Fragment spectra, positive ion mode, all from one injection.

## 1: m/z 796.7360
> 495.4542 [6]
> 509.4504 [5]
> 523.4707 [100] <C33H63O4+>
> 537.4670 [31]
> 551.4855 [55]
Annotation?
C49H98NO6+; most likely C49H94O6 as [M+NH4]+. No structure assigned. This scan alone may not settle the call. Retention 1669 s.

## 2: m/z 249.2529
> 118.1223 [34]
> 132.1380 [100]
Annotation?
Low-mass fragments fit 132.1380 C7H18NO+, 118.1223 C6H16NO+. Retention 1627 s.

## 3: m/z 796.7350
> 495.4990 [4]
> 509.4854 [12]
> 523.5068 [100] <C34H67O3+>
> 537.5041 [52]
> 551.5233 [54]
> 565.5388 [4]
> 777.9070 [4]
What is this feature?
Best ion formula, uncertain: C49H98NO6+. Retention 1661 s.

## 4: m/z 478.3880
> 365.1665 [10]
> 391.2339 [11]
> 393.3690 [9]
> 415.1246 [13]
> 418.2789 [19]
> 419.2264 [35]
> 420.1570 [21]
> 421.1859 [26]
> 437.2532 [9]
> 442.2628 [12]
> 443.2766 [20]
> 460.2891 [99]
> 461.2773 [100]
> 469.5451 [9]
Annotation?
Best ion formula, uncertain: C29H52NO4+. Retention 1714 s.

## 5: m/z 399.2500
> 199.0960 [15] <C10H15O4+>
> 299.1635 [100] <C12H28O6P+ (piece *OP(=O)(OCCOCCCC)OCCOCCCC)>
> 381.3343 [8]
What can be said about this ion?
Likely Tri(butoxyethyl)phosphate, CCCCOCCOP(=O)(OCCOCCCC)OCCOCCCC (C18H39O7P, [M+H]+). Class: Organic phosphoric acids and derivatives. This scan alone may not settle the call. Retention 1716 s.
Structure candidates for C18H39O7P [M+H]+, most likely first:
0.74 Tri(butoxyethyl)phosphate, CCCCOCCOP(=O)(OCCOCCCC)OCCOCCCC
0.26 something else

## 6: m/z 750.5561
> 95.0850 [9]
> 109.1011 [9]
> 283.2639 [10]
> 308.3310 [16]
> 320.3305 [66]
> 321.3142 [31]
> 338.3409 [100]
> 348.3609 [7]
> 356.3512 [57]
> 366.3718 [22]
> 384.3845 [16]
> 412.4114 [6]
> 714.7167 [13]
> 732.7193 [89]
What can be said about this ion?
Low-mass fragments fit 109.1011 C8H13+, 95.0850 C7H11+. Retention 1598 s.

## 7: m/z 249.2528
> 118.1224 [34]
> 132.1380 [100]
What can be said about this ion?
Low-mass fragments fit 132.1380 C7H18NO+, 118.1224 C6H16NO+. Retention 1717 s.

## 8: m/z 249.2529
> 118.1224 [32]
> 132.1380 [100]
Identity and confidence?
Low-mass fragments fit 132.1380 C7H18NO+, 118.1224 C6H16NO+. Retention 1707 s.

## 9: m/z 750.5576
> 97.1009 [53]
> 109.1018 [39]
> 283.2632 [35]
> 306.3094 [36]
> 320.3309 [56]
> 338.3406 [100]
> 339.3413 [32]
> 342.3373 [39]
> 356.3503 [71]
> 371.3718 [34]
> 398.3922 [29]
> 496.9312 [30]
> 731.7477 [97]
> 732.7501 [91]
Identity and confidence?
Low-mass fragments fit 109.1018 C8H13+, 97.1009 C7H13+. Retention 1628 s.

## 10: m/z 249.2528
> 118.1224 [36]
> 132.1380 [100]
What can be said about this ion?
Low-mass fragments fit 132.1380 C7H18NO+, 118.1224 C6H16NO+. Retention 1636 s.

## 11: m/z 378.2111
> 97.0643 [61] <C6H9O+>
> 99.0439 [82] <C5H7O2+>
> 101.0610 [49]
> 115.0761 [48] <C6H11O2+>
> 123.0797 [81] <C8H11O+>
> 137.0954 [65] <C9H13O+>
> 141.0914 [63] <C8H13O2+>
> 160.0410 [37]
> 164.0319 [47]
> 202.0799 [39]
> 322.9730 [39]
> 360.1160 [43]
> 360.1754 [41] <C17H28O8+•>
> 360.2609 [100]
Best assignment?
Best ion formula, uncertain: C17H32NO8+. This spectrum alone may not be enough to confirm it. Retention 1610 s.

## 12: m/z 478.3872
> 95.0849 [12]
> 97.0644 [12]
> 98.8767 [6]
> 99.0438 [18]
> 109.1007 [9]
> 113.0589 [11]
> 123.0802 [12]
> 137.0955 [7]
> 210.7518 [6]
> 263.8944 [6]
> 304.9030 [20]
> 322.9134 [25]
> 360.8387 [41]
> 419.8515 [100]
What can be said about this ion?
Best ion formula, uncertain: C29H52NO4+. This scan alone may not settle the call. Retention 1611 s.

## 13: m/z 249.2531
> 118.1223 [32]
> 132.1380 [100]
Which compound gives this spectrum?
Low-mass fragments fit 132.1380 C7H18NO+, 118.1223 C6H16NO+. Retention 1663 s.

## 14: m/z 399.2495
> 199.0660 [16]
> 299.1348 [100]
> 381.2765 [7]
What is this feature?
Ion formula C18H40O7P+; adduct and structure open. This scan alone may not settle the call. Much of the strong signal is not assigned to this ion. Retention 1667 s.

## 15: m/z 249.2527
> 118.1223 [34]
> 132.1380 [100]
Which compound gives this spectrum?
Low-mass fragments fit 132.1380 C7H18NO+, 118.1223 C6H16NO+. Retention 1699 s.

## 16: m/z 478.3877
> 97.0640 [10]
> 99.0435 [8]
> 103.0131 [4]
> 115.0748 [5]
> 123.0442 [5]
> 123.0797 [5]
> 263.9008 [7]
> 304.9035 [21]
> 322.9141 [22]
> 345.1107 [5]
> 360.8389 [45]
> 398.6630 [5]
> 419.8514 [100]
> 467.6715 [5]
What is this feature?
Best ion formula, uncertain: C29H52NO4+. This scan alone may not settle the call. Much of the strong signal is not assigned to this ion. Retention 1703 s.

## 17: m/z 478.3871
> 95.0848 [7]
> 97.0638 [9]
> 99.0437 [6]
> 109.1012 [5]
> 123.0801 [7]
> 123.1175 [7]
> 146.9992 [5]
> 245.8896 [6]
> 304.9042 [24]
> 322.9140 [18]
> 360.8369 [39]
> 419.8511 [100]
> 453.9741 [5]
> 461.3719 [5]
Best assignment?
Best ion formula, uncertain: C29H52NO4+. This scan alone may not settle the call. Retention 1721 s.

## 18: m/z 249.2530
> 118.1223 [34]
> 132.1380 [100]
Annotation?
Low-mass fragments fit 132.1380 C7H18NO+, 118.1223 C6H16NO+. Retention 1656 s.

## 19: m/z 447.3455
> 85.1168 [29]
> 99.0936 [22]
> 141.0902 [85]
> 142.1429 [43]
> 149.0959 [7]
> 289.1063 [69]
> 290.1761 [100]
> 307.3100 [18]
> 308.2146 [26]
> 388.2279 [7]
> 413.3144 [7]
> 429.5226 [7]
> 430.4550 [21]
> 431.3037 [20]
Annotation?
Best ion formula, uncertain: C28H47O4+. Much of the strong signal is not assigned to this ion. Retention 1636 s.

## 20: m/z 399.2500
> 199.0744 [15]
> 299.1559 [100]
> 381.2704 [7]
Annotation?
Best ion formula, uncertain: C18H40O7P+. Much of the strong signal is not assigned to this ion. Retention 1604 s.

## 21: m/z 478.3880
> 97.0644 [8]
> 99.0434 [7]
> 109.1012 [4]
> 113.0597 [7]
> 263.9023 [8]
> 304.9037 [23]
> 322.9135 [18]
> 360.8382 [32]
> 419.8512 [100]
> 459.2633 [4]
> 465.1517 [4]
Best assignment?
Best ion formula, uncertain: C29H52NO4+. This scan alone may not settle the call. Much of the strong signal is not assigned to this ion. Retention 1713 s.

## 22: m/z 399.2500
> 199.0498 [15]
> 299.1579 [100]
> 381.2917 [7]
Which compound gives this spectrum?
Ion formula C18H40O7P+; adduct and structure open. This scan alone may not settle the call. Much of the strong signal is not assigned to this ion. Retention 1587 s.

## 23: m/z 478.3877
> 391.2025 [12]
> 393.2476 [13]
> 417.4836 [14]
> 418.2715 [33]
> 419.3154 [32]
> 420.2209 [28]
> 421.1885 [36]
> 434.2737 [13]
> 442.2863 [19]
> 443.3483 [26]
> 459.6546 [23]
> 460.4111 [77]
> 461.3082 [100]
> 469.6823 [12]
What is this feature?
Best ion formula, uncertain: C29H52NO4+. This scan alone may not settle the call. Retention 1704 s.

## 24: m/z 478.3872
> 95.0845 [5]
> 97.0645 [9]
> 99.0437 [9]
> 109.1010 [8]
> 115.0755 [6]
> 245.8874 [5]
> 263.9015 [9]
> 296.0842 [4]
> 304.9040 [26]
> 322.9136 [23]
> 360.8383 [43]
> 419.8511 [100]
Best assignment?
Best ion formula, uncertain: C29H52NO4+. This scan alone may not settle the call. Much of the strong signal is not assigned to this ion. Retention 1694 s.

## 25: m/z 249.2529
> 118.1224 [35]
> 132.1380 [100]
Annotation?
Low-mass fragments fit 132.1380 C7H18NO+, 118.1224 C6H16NO+. Retention 1690 s.

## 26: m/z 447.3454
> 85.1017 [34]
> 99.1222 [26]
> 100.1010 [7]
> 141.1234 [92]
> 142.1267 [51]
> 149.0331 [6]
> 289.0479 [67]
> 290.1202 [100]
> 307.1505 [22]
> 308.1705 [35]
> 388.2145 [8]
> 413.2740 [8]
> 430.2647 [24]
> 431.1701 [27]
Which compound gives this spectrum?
Best ion formula, uncertain: C28H47O4+. Much of the strong signal is not assigned to this ion. Retention 1685 s.

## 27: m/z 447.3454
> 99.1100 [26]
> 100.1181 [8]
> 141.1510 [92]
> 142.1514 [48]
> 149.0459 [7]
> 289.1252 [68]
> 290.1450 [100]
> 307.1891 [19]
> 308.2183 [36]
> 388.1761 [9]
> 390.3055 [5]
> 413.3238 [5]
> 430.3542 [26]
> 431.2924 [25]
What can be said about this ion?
Best ion formula, uncertain: C28H47O4+. This scan alone may not settle the call. Much of the strong signal is not assigned to this ion. Retention 1692 s.

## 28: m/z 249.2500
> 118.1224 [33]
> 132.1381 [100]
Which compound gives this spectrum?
Unknown. Retention 1597 s.

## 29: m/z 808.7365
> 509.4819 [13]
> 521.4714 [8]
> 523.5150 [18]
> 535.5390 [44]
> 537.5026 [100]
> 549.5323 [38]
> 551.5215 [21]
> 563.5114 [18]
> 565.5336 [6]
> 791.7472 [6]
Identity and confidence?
Best ion formula, uncertain: C50H98NO6+. This scan alone may not settle the call. Much of the strong signal is not assigned to this ion. Retention 1653 s.

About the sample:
Mass spectrometer: LTQ Velos ETD
Run type: blank
Method: LC-MS/MS lipidomics positive mode
Project: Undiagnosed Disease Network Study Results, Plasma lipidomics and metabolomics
